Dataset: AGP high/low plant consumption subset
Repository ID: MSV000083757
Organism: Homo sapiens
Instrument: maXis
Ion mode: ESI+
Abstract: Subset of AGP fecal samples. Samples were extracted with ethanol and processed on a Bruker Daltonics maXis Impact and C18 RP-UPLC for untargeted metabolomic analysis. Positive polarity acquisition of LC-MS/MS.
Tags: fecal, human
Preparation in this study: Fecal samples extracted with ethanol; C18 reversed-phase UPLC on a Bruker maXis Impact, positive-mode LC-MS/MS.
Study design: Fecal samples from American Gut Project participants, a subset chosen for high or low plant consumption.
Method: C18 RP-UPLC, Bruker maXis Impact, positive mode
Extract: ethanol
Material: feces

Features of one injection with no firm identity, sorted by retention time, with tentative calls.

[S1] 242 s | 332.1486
105.0353 15, 109.0992 2, 138.1786 2, 149.0593 100 C9H9O2+, 150.0621 18, 151.1390 2, 165.1269 2, 175.1038 2, 179.0030 2, 197.0101 4,
215.0234 8, 230.0616 2, 247.0819 2, 250.9542 2
Tentative composition C18H22NO5+. This ion alone may not settle the call. Estimated probability 0.86.

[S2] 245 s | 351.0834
79.0562 3, 84.0843 3, 121.1041 3, 124.0864 3, 149.0593 100 C9H9O2+, 150.0614 6, 151.1130 5, 189.1215 3, 230.1407 3, 277.2160 8,
297.1861 4, 333.2849 3, 349.1705 3, 351.0826 68 C18H16NaO6+ (precursor)
Tentative composition C18H16NaO6+. Estimated probability 0.83.

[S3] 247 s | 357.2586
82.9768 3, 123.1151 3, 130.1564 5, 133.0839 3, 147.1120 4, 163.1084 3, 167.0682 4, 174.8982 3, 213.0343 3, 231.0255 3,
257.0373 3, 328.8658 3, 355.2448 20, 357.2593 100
Tentative composition C18H38NaO5+. This ion alone may not settle the call.

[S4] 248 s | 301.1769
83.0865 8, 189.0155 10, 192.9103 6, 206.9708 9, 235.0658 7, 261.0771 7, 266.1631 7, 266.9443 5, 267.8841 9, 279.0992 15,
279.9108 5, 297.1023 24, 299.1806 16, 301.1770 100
Tentative composition C17H26NaO3+. This ion alone may not settle the call.

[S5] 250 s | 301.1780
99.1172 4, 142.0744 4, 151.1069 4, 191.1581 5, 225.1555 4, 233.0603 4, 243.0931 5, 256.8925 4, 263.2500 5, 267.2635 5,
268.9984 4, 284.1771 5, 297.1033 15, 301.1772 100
Unassigned.

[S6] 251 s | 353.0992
109.0977 1, 163.0289 1, 172.9674 2, 173.0938 1, 200.1311 1, 209.1124 1, 219.2202 1, 233.0768 100 C11H14NaO4+, 234.0827 12, 277.0860 2,
312.2537 3, 326.8579 1, 351.1973 3, 353.0991 36 C18H18NaO6+ (precursor)
Ion C18H18NaO6+, likely [M+Na]+ of C18H18O6; structure open. Estimated probability 0.88.
Ranked candidates for C18H18O6 [M+Na]+: O=C(OCCOCCOC(=O)c1ccccc1O)c1ccccc1 (in silico) (22%); none of these (78%)

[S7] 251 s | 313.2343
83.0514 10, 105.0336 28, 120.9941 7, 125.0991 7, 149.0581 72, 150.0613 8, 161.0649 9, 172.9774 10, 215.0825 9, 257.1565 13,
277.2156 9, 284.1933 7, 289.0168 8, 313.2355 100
The ion is C16H34NaO4+. This ion alone may not settle the call.

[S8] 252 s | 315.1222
88.0772 11, 93.0711 10, 95.0482 11 C6H7O+, 105.0341 30 C7H5O+, 106.0410 9, 149.0593 100 C9H9O2+, 149.1481 12, 150.0578 14, 197.0266 10, 219.0184 9,
249.2235 12, 268.0930 11, 312.0261 10, 313.2369 20
Ion C18H19O5+, likely [M+H]+ of C18H18O5; structure open. Estimated probability 0.81.
Ranked candidates for C18H18O5 [M+H]+: Diethylene glycol dibenzoate, O=C(OCCOCCOC(=O)c1ccccc1)c1ccccc1 (26%); none of these (74%)

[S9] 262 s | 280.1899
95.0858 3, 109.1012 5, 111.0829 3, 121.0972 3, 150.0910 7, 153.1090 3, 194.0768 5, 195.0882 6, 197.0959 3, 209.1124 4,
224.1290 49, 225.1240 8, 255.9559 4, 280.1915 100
Ion C16H26NO3+, likely [M+H]+ of C16H25NO3; structure open.

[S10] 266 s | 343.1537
77.0378 2, 95.0501 2, 105.0329 50 C7H5O+, 106.0376 3, 163.0747 100 C10H11O2+, 164.0780 11, 341.2687 1
[M+H]+ of C20H22O5; best candidate, uncertain: Di(propylene glycol) dibenzoate, CC(COCC(C)OC(=O)c1ccccc1)OC(=O)c1ccccc1. Likely class: Benzene and substituted derivatives. Estimated probability 0.68.
Ranked candidates for C20H22O5 [M+H]+: Di(propylene glycol) dibenzoate, CC(COCC(C)OC(=O)c1ccccc1)OC(=O)c1ccccc1 (68%); 2-(2-benzoyloxypropoxy)propyl benzoate, CC(COC(=O)c1ccccc1)OCC(C)OC(=O)c1ccccc1 (9%); 3-(3-benzoyloxypropoxy)propyl benzoate, O=C(OCCCOCCCOC(=O)c1ccccc1)c1ccccc1 (8%); 2-(1-benzoyloxypropan-2-yloxy)propyl benzoate, CC(COC(=O)c1ccccc1)OC(C)COC(=O)c1ccccc1 (8%); none of these (7%)

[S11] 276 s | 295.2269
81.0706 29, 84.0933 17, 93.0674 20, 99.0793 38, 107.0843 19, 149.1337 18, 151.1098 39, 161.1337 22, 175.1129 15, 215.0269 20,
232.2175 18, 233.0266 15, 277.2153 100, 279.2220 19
The ion is C18H31O3+.

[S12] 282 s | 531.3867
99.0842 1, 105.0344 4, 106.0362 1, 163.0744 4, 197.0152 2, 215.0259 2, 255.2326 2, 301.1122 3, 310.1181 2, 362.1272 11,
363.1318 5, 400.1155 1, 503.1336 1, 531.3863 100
Not annotated.

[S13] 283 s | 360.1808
95.0525 6, 105.0142 7, 105.0338 22 C7H5O+, 106.0384 7, 145.0994 5, 147.1140 7, 163.0747 100 C10H11O2+, 164.0771 25, 183.0255 5, 252.9435 6,
266.2470 6, 303.1158 6, 325.2918 7, 358.2052 9
Tentative composition C20H26NO5+. This ion alone may not settle the call. Estimated probability 0.74.

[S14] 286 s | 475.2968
132.0887 6, 175.0194 16, 251.0462 94 C12H12O4P+, 252.0487 13, 307.1068 46, 308.1124 7, 363.1701 100 C20H28O4P+, 364.1768 29, 381.1824 6, 419.2264 55,
420.2396 20 C24H37O4P+•, 473.2713 9, 473.3358 7, 475.2965 11 C28H44O4P+ (precursor)
Ion C28H44O4P+, likely [M+H]+ of C28H43O4P; structure open. Likely class: Organic phosphoric acids and derivatives. A better scan would help confirm this. Estimated probability 0.92.
Ranked candidates for C28H43O4P [M+H]+: bis(2,4-ditert-butylphenyl) hydrogen phosphate, CC(C)(C)c1ccc(OP(=O)(O)Oc2ccc(C(C)(C)C)cc2C(C)(C)C)c(C(C)(C)C)c1 (48%); none of these (52%)

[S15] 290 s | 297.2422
81.0715 37, 95.0855 49 C7H11+, 109.0997 40, 123.0781 11, 123.1161 35 C9H15+, 127.1123 24 C8H15O+, 153.1274 20 C10H17O+, 155.1402 22, 169.1218 100 C10H17O2+, 170.1239 13,
261.2199 11 C18H29O+ loss of 2 H2O, 279.0826 11, 279.2307 92 C18H31O2+ loss of H2O, 280.2325 23
Ion C18H33O3+, likely [M+H]+ of C18H32O3; structure open. A better scan would help confirm this. Estimated probability 0.83.

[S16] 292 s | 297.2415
93.0676 13, 95.0851 23 C7H11+, 97.1017 24 C7H13+, 109.1007 16 C8H13+, 153.1263 13 C10H17O+, 169.1613 20, 183.1370 100 C11H19O2+, 184.1425 11, 251.2375 36 C17H31O+ loss of CH2O2, 252.2393 19,
261.2179 12, 279.2289 39, 280.2383 13, 297.2392 15 C18H33O3+ (precursor)
Ion C18H33O3+, likely [M+H]+ of C18H32O3; structure open. A better scan would help confirm this. Estimated probability 0.78.

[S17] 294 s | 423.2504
134.9844 24 C3H4O4P+, 152.9942 72 C3H6O5P+, 154.0001 3, 162.9793 23 C4H4O5P+, 171.0075 3, 180.9891 100 C4H6O6P+, 181.9891 3, 198.9989 28 C4H8O7P+, 237.0515 30 C8H14O6P+, 255.0647 3,
293.1143 10 C12H22O6P+, 311.1259 10 C12H24O7P+, 349.1740 3, 367.1904 7
[M+H]+ of C20H39O7P, probably dibutyl 2-dibutoxyphosphorylbutanedioate, CCCCOC(=O)CC(C(=O)OCCCC)P(=O)(OCCCC)OCCCC. Estimated probability 0.76.
Ranked candidates for C20H39O7P [M+H]+: dibutyl 2-dibutoxyphosphorylbutanedioate, CCCCOC(=O)CC(C(=O)OCCCC)P(=O)(OCCCC)OCCCC (76%); none of these (24%)

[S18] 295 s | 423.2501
134.9840 21 C3H4O4P+, 152.9943 58 C3H6O5P+, 162.9787 25 C4H4O5P+, 180.9890 100 C4H6O6P+, 181.9922 4, 198.9996 32 C4H8O7P+, 237.0509 28 C8H14O6P+, 238.0533 4, 255.0639 10, 293.1145 13 C12H22O6P+,
311.1237 17 C12H24O7P+, 349.1797 3, 367.1887 8 C16H32O7P+ loss of C4H8, 423.2505 4 C20H40O7P+ (precursor)
[M+H]+ of C20H39O7P, probably dibutyl 2-dibutoxyphosphorylbutanedioate, CCCCOC(=O)CC(C(=O)OCCCC)P(=O)(OCCCC)OCCCC. Estimated probability 0.76.
Ranked candidates for C20H39O7P [M+H]+: dibutyl 2-dibutoxyphosphorylbutanedioate, CCCCOC(=O)CC(C(=O)OCCCC)P(=O)(OCCCC)OCCCC (76%); none of these (24%)

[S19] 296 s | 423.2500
134.9839 13 C3H4O4P+, 152.9946 60 C3H6O5P+, 162.9792 20 C4H4O5P+, 180.9891 100 C4H6O6P+, 198.9995 28 C4H8O7P+, 222.0159 2, 237.0508 27 C8H14O6P+, 238.0570 3, 255.0645 6, 293.1134 9 C12H22O6P+,
311.1235 15 C12H24O7P+, 349.1727 3, 367.1896 9, 368.1894 3
[M+H]+ of C20H39O7P, probably dibutyl 2-dibutoxyphosphorylbutanedioate, CCCCOC(=O)CC(C(=O)OCCCC)P(=O)(OCCCC)OCCCC. Estimated probability 0.76.
Ranked candidates for C20H39O7P [M+H]+: dibutyl 2-dibutoxyphosphorylbutanedioate, CCCCOC(=O)CC(C(=O)OCCCC)P(=O)(OCCCC)OCCCC (76%); none of these (24%)

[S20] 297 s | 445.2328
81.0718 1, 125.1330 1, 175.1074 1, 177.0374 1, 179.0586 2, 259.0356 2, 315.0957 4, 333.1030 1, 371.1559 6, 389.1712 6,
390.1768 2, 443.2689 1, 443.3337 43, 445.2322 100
Tentative composition C20H39NaO7P+. This ion alone may not settle the call.

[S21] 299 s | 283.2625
81.0696 55 C6H9+, 83.0859 89 C6H11+, 85.1019 50 C6H13+, 97.0652 45 C6H9O+, 97.1017 48 C7H13+, 109.1011 52 C8H13+, 111.0801 36 C7H11O+, 121.1008 51 C9H13+, 135.1152 40, 139.1106 48 C9H15O+,
153.1281 46 C10H17O+, 163.1463 58, 247.2425 85 C18H31+ loss of 2 H2O, 265.2538 100
Ion C18H35O2+, likely [M+H]+ of C18H34O2; structure open. Estimated probability 0.79.

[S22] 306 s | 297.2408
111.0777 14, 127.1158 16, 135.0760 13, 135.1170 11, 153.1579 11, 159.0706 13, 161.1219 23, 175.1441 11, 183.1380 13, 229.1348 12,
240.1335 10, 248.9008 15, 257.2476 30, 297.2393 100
Unknown.

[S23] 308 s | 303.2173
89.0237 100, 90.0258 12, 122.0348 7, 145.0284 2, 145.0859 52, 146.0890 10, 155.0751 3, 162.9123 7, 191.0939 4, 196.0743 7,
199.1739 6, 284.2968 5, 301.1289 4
Formula candidates: C16H31O5+, score 0.51. The first would be C16H30O5 as [M+H]+. Under C16H31O5+: fragments: 145.0859 C7H13O3+, 89.0237 C3H5O3+.

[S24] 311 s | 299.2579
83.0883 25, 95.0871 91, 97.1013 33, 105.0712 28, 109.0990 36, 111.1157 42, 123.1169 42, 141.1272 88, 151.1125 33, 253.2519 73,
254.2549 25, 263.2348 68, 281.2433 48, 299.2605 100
Mass differences fit CH2O2 to 253.2519.

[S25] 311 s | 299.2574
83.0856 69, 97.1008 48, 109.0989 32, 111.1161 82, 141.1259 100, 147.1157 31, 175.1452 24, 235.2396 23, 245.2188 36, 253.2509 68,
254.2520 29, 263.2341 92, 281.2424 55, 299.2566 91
The ion is C18H35O3+. A better scan would help confirm this.

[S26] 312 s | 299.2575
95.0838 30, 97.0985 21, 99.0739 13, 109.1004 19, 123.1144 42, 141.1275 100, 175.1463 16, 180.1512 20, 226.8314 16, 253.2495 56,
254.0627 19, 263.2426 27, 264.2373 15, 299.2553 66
Unknown.

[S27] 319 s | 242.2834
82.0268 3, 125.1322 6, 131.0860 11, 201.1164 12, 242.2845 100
Tentative composition C16H36N+.

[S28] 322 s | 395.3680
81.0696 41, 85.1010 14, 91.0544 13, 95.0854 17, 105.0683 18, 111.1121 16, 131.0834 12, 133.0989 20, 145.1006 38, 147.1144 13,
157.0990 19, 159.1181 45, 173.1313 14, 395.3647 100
Tentative composition C29H47+.

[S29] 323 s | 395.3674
81.0698 19 C6H9+, 95.0850 11 C7H11+, 97.0998 4, 107.0851 6 C8H11+, 111.1169 5 C8H15+, 131.0843 5 C10H11+, 133.1002 7 C10H13+, 145.1008 21 C11H13+, 147.1168 5 C11H15+, 157.1003 5 C12H13+,
159.1158 18 C12H15+, 173.1303 7, 275.2721 3 C20H35+, 395.3669 100 C29H47+ (precursor)
Tentative composition C29H47+. Likely class: Steroids and steroid derivatives. Estimated probability 0.88.
Ranked candidates: Ikshusterol, CCC(CCC(C)C1CCC2C3C(O)C=C4CC(O)CCC4(C)C3CCC12C)C(C)C as [M+H-2H2O]+ (19%); Stigmast-4-ene-3,6-diol, CCC(CCC(C)C1CCC2C3CC(O)C4=CC(O)CCC4(C)C3CCC12C)C(C)C as [M+H-2H2O]+ (4%); CCC(CCC(C)C1CCC2C3C=CC4=CC=CCC4(C)C3CCC12C)C(C)C as [M+H]+ (4%); none of these (73%)
